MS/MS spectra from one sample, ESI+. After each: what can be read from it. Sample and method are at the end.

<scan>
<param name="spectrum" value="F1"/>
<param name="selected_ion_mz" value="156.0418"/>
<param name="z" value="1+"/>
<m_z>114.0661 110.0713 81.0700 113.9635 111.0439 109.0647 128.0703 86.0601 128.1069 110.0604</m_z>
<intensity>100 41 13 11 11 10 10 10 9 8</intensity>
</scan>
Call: Best ion formula, uncertain: C3H11NO4P+. The call may need more than this one scan. Much of the strong signal is not assigned to this ion. Observed at 64 s.

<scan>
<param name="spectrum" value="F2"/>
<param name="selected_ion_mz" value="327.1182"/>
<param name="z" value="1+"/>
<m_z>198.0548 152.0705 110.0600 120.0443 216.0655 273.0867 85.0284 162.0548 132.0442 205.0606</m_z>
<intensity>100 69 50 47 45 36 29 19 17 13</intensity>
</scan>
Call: Precursor loses 3 H2O to 273.0867. Assigned ions: 198.0548 C12H8NO2+, 152.0705 C8H10NO2+. Likely formula C14H18N2O7 ([M+H]+, ion C14H19N2O7+). Observed at 69 s.

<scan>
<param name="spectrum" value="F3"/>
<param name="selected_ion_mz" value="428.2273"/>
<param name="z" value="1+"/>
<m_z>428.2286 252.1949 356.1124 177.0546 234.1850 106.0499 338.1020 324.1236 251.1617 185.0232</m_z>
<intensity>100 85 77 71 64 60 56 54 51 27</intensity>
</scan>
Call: Precursor loses C6H8O6 to 252.1949. Small ions: 106.0499 C3H8NO3+. Observed at 69 s.

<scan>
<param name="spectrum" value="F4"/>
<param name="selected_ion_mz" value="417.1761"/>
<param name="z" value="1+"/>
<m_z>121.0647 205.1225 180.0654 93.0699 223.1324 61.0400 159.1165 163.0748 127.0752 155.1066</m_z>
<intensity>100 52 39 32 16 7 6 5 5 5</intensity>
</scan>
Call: Precursor loses C12H20O10 to 93.0699. Main product ions: 223.1324 C13H19O3+, 205.1225 C13H17O2+, 121.0647 C8H9O+, 93.0699 C7H9+. Best ion formula, uncertain: C19H29O10+. Observed at 73 s.

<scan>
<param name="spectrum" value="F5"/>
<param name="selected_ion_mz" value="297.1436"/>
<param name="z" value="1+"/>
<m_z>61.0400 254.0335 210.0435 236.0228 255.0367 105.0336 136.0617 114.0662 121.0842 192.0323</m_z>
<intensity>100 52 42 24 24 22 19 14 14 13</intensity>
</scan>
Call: Small ions: 136.0617 C5H6N5+, 114.0662 C4H8N3O+. Observed at 87 s.

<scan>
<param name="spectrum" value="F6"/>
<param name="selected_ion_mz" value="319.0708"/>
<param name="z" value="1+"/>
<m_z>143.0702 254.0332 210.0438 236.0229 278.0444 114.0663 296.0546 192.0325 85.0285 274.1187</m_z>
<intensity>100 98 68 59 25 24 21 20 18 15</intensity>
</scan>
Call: Small ions: 143.0702 C7H11O3+, 85.0285 C4H5O2+. Observed at 88 s.

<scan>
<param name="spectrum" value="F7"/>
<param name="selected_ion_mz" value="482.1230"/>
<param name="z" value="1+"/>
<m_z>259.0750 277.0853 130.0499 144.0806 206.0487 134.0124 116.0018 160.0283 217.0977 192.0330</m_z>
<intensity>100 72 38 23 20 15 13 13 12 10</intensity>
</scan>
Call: Small ions: 144.0806 C10H10N+, 130.0499 C5H8NO3+. Observed at 90 s.

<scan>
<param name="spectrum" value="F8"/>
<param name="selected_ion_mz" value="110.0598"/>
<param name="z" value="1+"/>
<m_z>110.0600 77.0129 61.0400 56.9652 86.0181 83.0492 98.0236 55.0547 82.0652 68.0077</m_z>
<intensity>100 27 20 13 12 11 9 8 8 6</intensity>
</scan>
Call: Precursor loses HCN to 83.0492, CO to 82.0652. Fragment formulas: 83.0492 C5H7O+, 82.0652 C5H8N+, 55.0547 C4H7+. Best ion formula, uncertain: C6H8NO+. Observed at 93 s.

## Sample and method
Species: Homo sapiens
Acquired on: Q Exactive
Method: C18 RP-UHPLC, positive mode, Q Exactive
Clinical group: type 1 diabetes, overweight
Material: urine
Study: IIN - Seed Urine Data
